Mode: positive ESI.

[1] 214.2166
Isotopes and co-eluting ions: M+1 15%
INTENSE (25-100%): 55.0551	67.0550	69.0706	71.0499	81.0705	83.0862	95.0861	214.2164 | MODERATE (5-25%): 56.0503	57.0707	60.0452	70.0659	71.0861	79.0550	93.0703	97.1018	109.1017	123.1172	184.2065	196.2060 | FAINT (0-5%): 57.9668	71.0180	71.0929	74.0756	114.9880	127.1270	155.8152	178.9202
Ion C13H28NO+, likely [M+H]+ of C13H27NO; structure open. Retention 902 s. CE 55.
Peaks:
214.2164 C13H28NO+ precursor
196.2060 C13H26N+ (H2O lost)
184.2065 C12H26N+ (CH2O lost)
109.1017 C8H13+
97.1018 C7H13+
95.0861 C7H11+
93.0703 C7H9+
83.0862 C6H11+
81.0705 C6H9+
79.0550 C6H7+
71.0861 C5H11+
71.0499 C4H7O+
70.0659 C4H8N+
69.0706 C5H9+
67.0550 C5H7+
60.0452 C2H6NO+
57.0707 C4H9+
56.0503 C3H6N+
55.0551 C4H7+
Possible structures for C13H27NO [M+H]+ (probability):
2-aminotridecanal, CCCCCCCCCCCC(N)C=O, p=0.25
1-aminotridecan-2-one, CCCCCCCCCCCC(=O)CN, p=0.05
not listed, p=0.70

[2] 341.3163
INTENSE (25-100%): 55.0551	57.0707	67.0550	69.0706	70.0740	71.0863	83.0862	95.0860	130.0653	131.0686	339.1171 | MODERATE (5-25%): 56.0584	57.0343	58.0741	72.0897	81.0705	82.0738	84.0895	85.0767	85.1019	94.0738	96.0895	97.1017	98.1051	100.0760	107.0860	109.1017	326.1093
Best ion formula, uncertain: C20H41N2O2+. This spectrum alone may not be enough to confirm it. The spectrum may be mixed. Retention 902 s. CE 55.
Peaks:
109.1017 C8H13+
107.0860 C8H11+
100.0760 C5H10NO+
97.1017 C7H13+
95.0860 C7H11+
85.1019 C6H13+
85.0767 C4H9N2+
83.0862 C6H11+
81.0705 C6H9+
71.0863 C5H11+
69.0706 C5H9+
67.0550 C5H7+
57.0707 C4H9+
57.0343 C3H5O+
55.0551 C4H7+
Possible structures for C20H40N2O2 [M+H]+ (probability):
CCCCCCCCCCCCCCCC(=O)NCCCC(N)=O (in silico), p=0.10
not listed, p=0.90

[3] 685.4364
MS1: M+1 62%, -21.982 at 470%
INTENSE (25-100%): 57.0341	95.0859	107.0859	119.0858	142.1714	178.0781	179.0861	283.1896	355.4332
Ion C42H63NaO4P+, likely [M+Na]+ of C42H63O4P; structure open. This ion alone may not settle the call. Retention 903 s. CE 55.
Peaks:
179.0861 C14H11+
178.0781 C14H10+•
119.0858 C9H11+
107.0859 C8H11+
95.0859 C7H11+
57.0341 C3H5O+

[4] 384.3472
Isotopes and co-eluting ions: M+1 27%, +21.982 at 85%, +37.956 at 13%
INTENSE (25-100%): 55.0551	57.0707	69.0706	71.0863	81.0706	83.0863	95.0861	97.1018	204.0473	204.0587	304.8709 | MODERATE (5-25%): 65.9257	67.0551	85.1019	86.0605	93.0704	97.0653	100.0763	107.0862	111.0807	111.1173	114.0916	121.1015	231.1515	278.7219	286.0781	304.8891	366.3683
Ion C23H46NO3+, likely [M+H]+ of C23H45NO3; structure open. Retention 903 s. CE 55.
Peaks:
121.1015 C9H13+
114.0916 C6H12NO+
111.1173 C8H15+
111.0807 C7H11O+
107.0862 C8H11+
100.0763 C5H10NO+
97.1018 C7H13+
97.0653 C6H9O+
95.0861 C7H11+
93.0704 C7H9+
86.0605 C4H8NO+
85.1019 C6H13+
83.0863 C6H11+
81.0706 C6H9+
71.0863 C5H11+
69.0706 C5H9+
67.0551 C5H7+
57.0707 C4H9+
55.0551 C4H7+

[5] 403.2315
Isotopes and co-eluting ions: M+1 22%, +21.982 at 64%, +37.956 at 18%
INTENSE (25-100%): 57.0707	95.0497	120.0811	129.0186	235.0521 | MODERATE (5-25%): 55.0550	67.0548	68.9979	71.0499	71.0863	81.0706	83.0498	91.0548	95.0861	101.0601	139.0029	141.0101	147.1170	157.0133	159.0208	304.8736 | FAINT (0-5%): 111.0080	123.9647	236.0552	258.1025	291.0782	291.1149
By mass alone: 147.1170 C11H15+, 129.0186 C5H5O4+, 120.0811 C8H10N+, 101.0601 C5H9O2+, 95.0861 C7H11+, 95.0497 C6H7O+, 91.0548 C7H7+, 83.0498 C5H7O+, 81.0706 C6H9+, 71.0863 C5H11+, 71.0499 C4H7O+, 67.0548 C5H7+. Retention 903 s. CE 55.

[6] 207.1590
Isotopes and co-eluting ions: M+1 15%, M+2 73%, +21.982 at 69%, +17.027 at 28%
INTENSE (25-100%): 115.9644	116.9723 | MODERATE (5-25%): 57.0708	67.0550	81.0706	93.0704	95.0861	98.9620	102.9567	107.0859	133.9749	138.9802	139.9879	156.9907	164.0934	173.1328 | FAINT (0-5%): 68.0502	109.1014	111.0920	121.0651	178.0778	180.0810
Best ion formula, uncertain: C10H23O4+. This spectrum alone may not be enough to confirm it. Much of the strong signal is not assigned to this ion. Retention 903 s. CE 55.

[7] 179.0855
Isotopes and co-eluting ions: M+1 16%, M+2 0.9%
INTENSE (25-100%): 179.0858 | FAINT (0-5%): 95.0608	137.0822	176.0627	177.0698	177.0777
Composition C14H11+; not identified further. A better scan would help confirm this. Retention 903 s. CE 55.

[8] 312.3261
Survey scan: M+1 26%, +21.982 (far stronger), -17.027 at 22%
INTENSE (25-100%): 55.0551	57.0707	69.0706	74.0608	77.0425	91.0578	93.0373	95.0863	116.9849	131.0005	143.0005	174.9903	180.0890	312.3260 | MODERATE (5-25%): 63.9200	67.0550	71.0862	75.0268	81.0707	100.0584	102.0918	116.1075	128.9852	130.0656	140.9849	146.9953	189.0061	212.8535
Best ion formula, uncertain: C20H42NO+. Much of the strong signal is not assigned to this ion. Retention 904 s. CE 55.

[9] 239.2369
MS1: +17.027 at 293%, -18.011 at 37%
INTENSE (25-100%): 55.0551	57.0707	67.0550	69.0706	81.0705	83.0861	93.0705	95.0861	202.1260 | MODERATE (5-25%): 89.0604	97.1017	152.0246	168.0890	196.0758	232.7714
Ion C16H31O+, likely [M+H]+ of C16H30O; structure open. Retention 905 s. CE 55.
Peaks:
97.1017 C7H13+
95.0861 C7H11+
93.0705 C7H9+
83.0861 C6H11+
81.0705 C6H9+
69.0706 C5H9+
67.0550 C5H7+
57.0707 C4H9+
55.0551 C4H7+
Possible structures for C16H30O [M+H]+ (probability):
Muscone, CC1CCCCCCCCCCCCC(=O)C1, p=0.28
Hexadec-8-en-2-one, CCCCCCCC=CCCCCCC(C)=O, p=0.08
13-Methylpentadec-8-en-2-one, CCC(C)CCCC=CCCCCCC(C)=O, p=0.06
not listed, p=0.58

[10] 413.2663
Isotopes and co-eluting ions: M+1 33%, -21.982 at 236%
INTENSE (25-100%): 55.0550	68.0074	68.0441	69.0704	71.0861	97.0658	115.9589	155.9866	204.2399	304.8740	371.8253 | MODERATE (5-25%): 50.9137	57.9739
Best ion formula, uncertain: C24H38NaO4+. A better scan would help confirm this. Much of the strong signal is not assigned to this ion. Retention 906 s. CE 55.

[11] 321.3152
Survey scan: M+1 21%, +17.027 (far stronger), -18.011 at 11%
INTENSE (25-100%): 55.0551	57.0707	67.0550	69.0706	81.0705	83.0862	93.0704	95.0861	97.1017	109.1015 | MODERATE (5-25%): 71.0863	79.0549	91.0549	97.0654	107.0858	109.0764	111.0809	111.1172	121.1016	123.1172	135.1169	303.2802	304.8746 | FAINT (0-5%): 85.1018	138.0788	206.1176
Ion C22H41O+, likely [M+H-H2O]+ of C22H42O2; structure open. Likely class: Fatty Acyls. Retention 906 s. CE 55.
Peaks:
135.1169 C10H15+
123.1172 C9H15+
121.1016 C9H13+
111.1172 C8H15+
109.1015 C8H13+
107.0858 C8H11+
97.1017 C7H13+
97.0654 C6H9O+
95.0861 C7H11+
93.0704 C7H9+
91.0549 C7H7+
85.1018 C6H13+
83.0862 C6H11+
81.0705 C6H9+
79.0549 C6H7+
71.0863 C5H11+
69.0706 C5H9+
67.0550 C5H7+
57.0707 C4H9+
55.0551 C4H7+

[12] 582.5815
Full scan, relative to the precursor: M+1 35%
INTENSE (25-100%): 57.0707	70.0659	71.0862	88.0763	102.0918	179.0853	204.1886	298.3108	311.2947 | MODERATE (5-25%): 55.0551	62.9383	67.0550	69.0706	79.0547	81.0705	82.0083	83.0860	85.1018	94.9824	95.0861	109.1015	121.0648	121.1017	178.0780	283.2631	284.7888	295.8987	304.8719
Best ion formula, uncertain: C37H76NO3+. Retention 906 s. CE 55.
Peaks:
204.1886 C15H24+•
121.1017 C9H13+
121.0648 C8H9O+
109.1015 C8H13+
95.0861 C7H11+
85.1018 C6H13+
83.0860 C6H11+
81.0705 C6H9+
79.0547 C6H7+
71.0862 C5H11+
69.0706 C5H9+
67.0550 C5H7+
57.0707 C4H9+
55.0551 C4H7+

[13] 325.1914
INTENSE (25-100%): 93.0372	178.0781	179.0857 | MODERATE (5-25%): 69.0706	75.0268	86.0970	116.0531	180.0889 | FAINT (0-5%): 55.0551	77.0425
Best ion formula, uncertain: C20H25N2O2+. This spectrum alone may not be enough to confirm it. The spectrum may be mixed. Retention 906 s. CE 55.
Peaks:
179.0857 C14H11+
178.0781 C14H10+•
86.0970 C5H12N+
69.0706 C5H9+
55.0551 C4H7+

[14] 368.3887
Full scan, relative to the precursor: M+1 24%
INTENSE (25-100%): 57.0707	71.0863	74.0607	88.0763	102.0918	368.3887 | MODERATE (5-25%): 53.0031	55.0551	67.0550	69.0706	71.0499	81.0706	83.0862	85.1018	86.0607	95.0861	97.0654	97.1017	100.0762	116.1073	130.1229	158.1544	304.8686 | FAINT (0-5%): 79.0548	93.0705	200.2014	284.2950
Tentatively tetracosanamide, CCCCCCCCCCCCCCCCCCCCCCCC(N)=O or a related isomer (C24H49NO, [M+H]+). Retention 907 s. CE 55.
Peaks:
368.3887 C24H50NO+ precursor
200.2014 C12H26NO+
158.1544 C9H20NO+
130.1229 C7H16NO+
116.1073 C6H14NO+
102.0918 C5H12NO+
100.0762 C5H10NO+
97.1017 C7H13+
97.0654 C6H9O+
95.0861 C7H11+
93.0705 C7H9+
88.0763 C4H10NO+
86.0607 C4H8NO+
85.1018 C6H13+
83.0862 C6H11+
81.0706 C6H9+
79.0548 C6H7+
74.0607 C3H8NO+
71.0863 C5H11+
71.0499 C4H7O+
69.0706 C5H9+
67.0550 C5H7+
57.0707 C4H9+
55.0551 C4H7+
Possible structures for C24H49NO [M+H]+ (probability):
tetracosanamide, CCCCCCCCCCCCCCCCCCCCCCCC(N)=O, p=0.38
not listed, p=0.62

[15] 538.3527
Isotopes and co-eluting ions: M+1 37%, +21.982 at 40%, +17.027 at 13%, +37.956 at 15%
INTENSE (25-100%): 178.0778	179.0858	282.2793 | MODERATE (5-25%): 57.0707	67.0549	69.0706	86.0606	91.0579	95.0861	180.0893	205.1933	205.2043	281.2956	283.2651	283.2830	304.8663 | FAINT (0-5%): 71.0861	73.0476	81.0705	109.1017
By mass alone: 95.0861 C7H11+, 86.0606 C4H8NO+, 69.0706 C5H9+, 67.0549 C5H7+. Retention 907 s. CE 55.

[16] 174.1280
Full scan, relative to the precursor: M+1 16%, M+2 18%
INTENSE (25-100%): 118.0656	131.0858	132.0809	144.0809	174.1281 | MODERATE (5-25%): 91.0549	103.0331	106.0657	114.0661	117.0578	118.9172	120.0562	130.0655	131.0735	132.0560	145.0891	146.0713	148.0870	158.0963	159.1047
[M+H]+ of C12H15N; best candidate, uncertain: 2,2,4-Trimethyl-1,2-dihydroquinoline, CC1=CC(C)(C)Nc2ccccc21. Likely class: Quinolines and derivatives. Retention 907 s. CE 55.
Peaks:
174.1281 C12H16N+ precursor
159.1047 C11H13N+•
158.0963 C11H12N+ (CH4 lost)
145.0891 C10H11N+•
144.0809 C10H10N+ (C2H6 lost)
132.0809 C9H10N+ (C3H6 lost)
131.0858 C10H11+ (C2H5N lost)
131.0735 C9H9N+•
130.0655 C9H8N+ (C3H8 lost)
118.0656 C8H8N+ (C4H8 lost)
117.0578 C8H7N+•
106.0657 C7H8N+ (C5H8 lost)
91.0549 C7H7+ (C5H9N lost)
Possible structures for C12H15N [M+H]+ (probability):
2,2,4-Trimethyl-1,2-dihydroquinoline, CC1=CC(C)(C)Nc2ccccc21, p=0.53
not listed, p=0.47

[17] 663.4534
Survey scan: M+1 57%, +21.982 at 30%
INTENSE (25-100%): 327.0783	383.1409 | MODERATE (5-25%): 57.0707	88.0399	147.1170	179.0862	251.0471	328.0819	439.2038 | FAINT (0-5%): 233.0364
Ion C42H64O4P+, likely [M+H]+ of C42H63O4P; structure open. Retention 908 s. CE 55.

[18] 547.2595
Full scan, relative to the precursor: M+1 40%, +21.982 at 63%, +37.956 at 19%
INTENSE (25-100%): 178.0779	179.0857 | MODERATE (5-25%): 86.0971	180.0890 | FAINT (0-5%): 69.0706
Best ion formula, uncertain: C35H35N2O4+. Retention 908 s. CE 55.
Peaks:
179.0857 C14H11+
178.0779 C14H10+•
86.0971 C5H12N+
69.0706 C5H9+

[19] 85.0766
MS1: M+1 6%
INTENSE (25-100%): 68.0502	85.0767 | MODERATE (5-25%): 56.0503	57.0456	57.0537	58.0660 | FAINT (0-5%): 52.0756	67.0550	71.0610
Ion C4H9N2+, likely [M+H]+ of C4H8N2; structure open. Retention 909 s. CE 55.
Peaks:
85.0767 C4H9N2+ precursor
71.0610 C3H7N2+ (CH2 lost)
68.0502 C4H6N+ (NH3 lost)
58.0660 C3H8N+ (HCN lost)
57.0456 C2H5N2+ (C2H4 lost)
56.0503 C3H6N+ (CH3N lost)

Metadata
Organism: Bacteroides fragilis
Acquired on: Thermo Q-Exactive HF
Strain: ATCC 25285
Treatment: 13C-labelled inulin tracer
Method: Fmoc-derivatization-LC-HRMS
Time: 24 h
Material: microbial cells
Dataset: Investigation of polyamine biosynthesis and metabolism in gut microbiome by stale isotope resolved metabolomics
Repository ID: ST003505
